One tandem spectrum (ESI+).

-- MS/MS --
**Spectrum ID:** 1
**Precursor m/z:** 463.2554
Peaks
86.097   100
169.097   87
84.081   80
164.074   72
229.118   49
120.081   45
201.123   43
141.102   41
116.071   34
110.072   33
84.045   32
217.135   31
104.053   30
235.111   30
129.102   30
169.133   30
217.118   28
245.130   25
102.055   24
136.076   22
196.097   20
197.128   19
By mass alone: 169.133 C9H17N2O+, 169.097 C8H13N2O2+, 141.102 C7H13N2O+, 136.076 C8H10NO+, 116.071 C5H10NO2+, 110.072 C5H8N3+, 102.055 C4H8NO2+, 86.097 C5H12N+, 84.081 C5H10N+, 84.045 C4H6NO+. Possible markers: 136.076 (tyrosine immonium), 110.072 (histidine immonium), 86.097 (leucine or isoleucine immonium). It comes off at 3.7 min.

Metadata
Source given for the study: Lingulodinium
Instrument: Q Exactive
Preparation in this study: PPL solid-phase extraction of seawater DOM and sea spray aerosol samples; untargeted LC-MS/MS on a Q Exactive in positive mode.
Sample: material: seawater dissolved organic matter (PPL extracted); setting: coastal pier, red tide bloom; method: positive mode
Data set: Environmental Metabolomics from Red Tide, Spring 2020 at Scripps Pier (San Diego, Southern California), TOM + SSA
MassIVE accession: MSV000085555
